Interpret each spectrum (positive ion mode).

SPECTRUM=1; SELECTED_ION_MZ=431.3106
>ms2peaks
(254.2489 24) C16H32NO+
(255.2498 5)
(298.2742 100) C18H36NO2+
(299.2773 22)
(300.2777 4)
(312.2515 24) C18H34NO3+
(429.2133 6)
ID: Tentatively CCCCCCCCCCCCCC(=O)N(CCO)CCN(CC(=O)O)CC(=O)O or a related isomer (C22H42N2O6, [M+H]+). Estimated probability 0.68. tR 409 s.
Chance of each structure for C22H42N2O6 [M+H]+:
  68% CCCCCCCCCCCCCC(=O)N(CCO)CCN(CC(=O)O)CC(=O)O
  32% other

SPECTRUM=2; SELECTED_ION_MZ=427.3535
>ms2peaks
(308.2956 100) C20H38NO+
(309.2958 38)
(310.3013 4)
ID: Tentatively CCCCCCCCC=CCCCCCCCC(=O)NCCN(CCO)CC(=O)O or a related isomer (C24H46N2O4, [M+H]+). Likely class: Carboxylic acids and derivatives. Estimated probability 0.68. tR 472 s.
Chance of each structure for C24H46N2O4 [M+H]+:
  68% CCCCCCCCC=CCCCCCCCC(=O)NCCN(CCO)CC(=O)O
  3% CCCCCCCCC=CCCCCCCCC(=O)NCC[N+]([O-])(CC)CC(=O)O (in silico)
  29% other

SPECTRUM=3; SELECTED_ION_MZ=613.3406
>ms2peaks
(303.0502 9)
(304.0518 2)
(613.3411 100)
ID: Composition C26H54NaO14+; not identified further. Another ion of the same compound would help confirm this. tR 247 s.

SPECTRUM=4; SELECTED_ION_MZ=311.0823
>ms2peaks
(92.0478 9) C6H6N+
(108.0439 46) C6H6NO+
(154.0602 16) C6H8N3O2+
(156.0117 36) C6H6NO2S+
(156.0760 100) C6H10N3O2+
(157.0792 11)
(173.0588 13)
(218.0234 11) C6H8N3O4S+ (C6H7N lost)
(245.1030 12) C12H13N4O2+ (H2O2S lost)
(311.0800 19) precursor
ID: Likely Sulfadimethoxine, COc1cc(NS(=O)(=O)c2ccc(N)cc2)nc(OC)n1 (C12H14N4O4S, [M+H]+). Likely class: Benzene and substituted derivatives. Estimated probability 0.78. tR 292 s.
Chance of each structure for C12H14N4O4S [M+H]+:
  78% Sulfadimethoxine, COc1cc(NS(=O)(=O)c2ccc(N)cc2)nc(OC)n1
  9% sulphamoprine, COc1cc(OC)nc(NS(=O)(=O)c2ccc(N)cc2)n1
  5% Sulfadoxine, COc1ncnc(NS(=O)(=O)c2ccc(N)cc2)c1OC
  8% other

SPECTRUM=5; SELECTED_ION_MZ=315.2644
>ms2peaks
(137.1302 2)
(155.1430 13) C10H19O+
(212.2008 100) C13H26NO+
(213.2042 13)
ID: Tentatively 2-[3-(decanoylamino)propyl-dimethylazaniumyl]acetate, CCCCCCCCCC(=O)NCCC[N+](C)(C)CC(=O)[O-] (C17H34N2O3, [M+H]+). Estimated probability 0.54. tR 329 s.
Chance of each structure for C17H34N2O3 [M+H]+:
  54% 2-[3-(decanoylamino)propyl-dimethylazaniumyl]acetate, CCCCCCCCCC(=O)NCCC[N+](C)(C)CC(=O)[O-]
  46% other

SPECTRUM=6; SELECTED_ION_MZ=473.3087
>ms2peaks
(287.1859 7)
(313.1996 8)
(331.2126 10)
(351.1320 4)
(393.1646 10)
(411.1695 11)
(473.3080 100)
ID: Tentative composition C23H46NaO8+. This scan alone may not settle the call. tR 475 s.

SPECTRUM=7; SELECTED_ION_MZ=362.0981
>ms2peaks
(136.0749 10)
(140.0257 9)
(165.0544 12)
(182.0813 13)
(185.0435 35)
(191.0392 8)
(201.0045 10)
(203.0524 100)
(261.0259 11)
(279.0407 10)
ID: Tentative formulas, best first: C12H22NNaO8P+, score 0.15. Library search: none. tR 32 s.

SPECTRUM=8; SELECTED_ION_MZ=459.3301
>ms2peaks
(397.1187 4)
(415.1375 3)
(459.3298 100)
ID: Tentative composition C25H47O7+. Another ion of the same compound would help confirm this. tR 496 s.

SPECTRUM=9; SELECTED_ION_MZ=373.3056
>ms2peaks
(125.0898 2)
(211.2045 4)
(254.2463 23) C16H32NO+
(255.2523 4)
(268.2638 100) C17H34NO+
(269.2666 29)
(270.2669 3)
ID: Likely CCCCCCCCCCCCCC(=O)NCCN(CCO)CC(=O)O or a close isomer (C20H40N2O4, [M+H]+). Likely class: Carboxylic acids and derivatives. This scan alone may not settle the call. Estimated probability 0.76. tR 420 s.
Chance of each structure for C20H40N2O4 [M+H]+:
  76% CCCCCCCCCCCCCC(=O)NCCN(CCO)CC(=O)O
  24% other

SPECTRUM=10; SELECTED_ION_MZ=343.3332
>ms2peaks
(282.2801 100) C18H36NO+ (C2H7NO lost)
(283.2834 18)
(326.3051 11) C20H40NO2+ (NH3 lost)
(343.3323 3) precursor
ID: C20H43N2O2+; most likely C20H42N2O2 as [M+H]+. No structure assigned. Estimated probability 0.99. tR 457 s.
Chance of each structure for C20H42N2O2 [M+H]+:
  30% N-[2-(2-hydroxyethylamino)ethyl]hexadecanamide, CCCCCCCCCCCCCCCC(=O)NCCNCCO
  9% CCCCCCCCCCCCCCCC(=O)N(CCN)CCO (in silico)
  61% other

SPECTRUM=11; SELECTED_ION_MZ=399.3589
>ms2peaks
(296.2953 100) C19H38NO+
(297.2984 20)
(298.2994 2)
ID: Likely pendecamaine, CCCCCCCCCCCCCCCC(=O)NCCC[N+](C)(C)CC(=O)[O-] or a close isomer (C23H46N2O3, [M+H]+). Likely class: Carboxylic acids and derivatives. Estimated probability 0.80. tR 469 s.
Chance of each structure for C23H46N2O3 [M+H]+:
  80% pendecamaine, CCCCCCCCCCCCCCCC(=O)NCCC[N+](C)(C)CC(=O)[O-]
  20% other

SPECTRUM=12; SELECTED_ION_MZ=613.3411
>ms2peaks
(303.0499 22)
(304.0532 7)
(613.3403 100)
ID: Composition C26H54NaO14+; not identified further. Another ion of the same compound would help confirm this. tR 249 s.

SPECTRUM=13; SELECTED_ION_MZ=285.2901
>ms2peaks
(183.1746 5) C12H23O+
(240.2321 100) C15H30NO+ (C2H7N lost)
(241.2349 12)
(285.2933 5)
ID: Likely N-[3-(Dimethylamino)propyl]dodecanamide, CCCCCCCCCCCC(=O)NCCCN(C)C or a close isomer (C17H36N2O, [M+H]+). Likely class: Fatty Acyls. Estimated probability 0.90. tR 380 s.
Chance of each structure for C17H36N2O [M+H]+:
  90% N-[3-(Dimethylamino)propyl]dodecanamide, CCCCCCCCCCCC(=O)NCCCN(C)C
  10% other

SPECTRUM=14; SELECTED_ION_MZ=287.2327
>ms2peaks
(109.1014 6) C8H13+
(127.1114 22) C8H15O+
(128.1117 2)
(184.1700 100) C11H22NO+
(185.1728 16)
ID: Likely carboxymethyl-dimethyl-[3-(octanoylamino)propyl]azanium, CCCCCCCC(=O)NCCC[N+](C)(C)CC(=O)[O-] (C15H30N2O3, [M+H]+). Estimated probability 0.82. tR 273 s.
Chance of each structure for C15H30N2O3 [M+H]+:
  82% carboxymethyl-dimethyl-[3-(octanoylamino)propyl]azanium, CCCCCCCC(=O)NCCC[N+](C)(C)CC(=O)[O-]
  18% other

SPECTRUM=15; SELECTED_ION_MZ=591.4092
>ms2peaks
(133.0848 2)
(495.3933 1) C26H55O8+ (C5H4O2 lost)
(591.4095 100) precursor
ID: Tentative composition C31H59O10+. Another ion of the same compound would help confirm this. Estimated probability 0.67. tR 495 s.

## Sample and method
Source given for the study: Homo sapiens
Acquired on: maXis
Sample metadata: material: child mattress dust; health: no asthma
Title: Mattress Dust
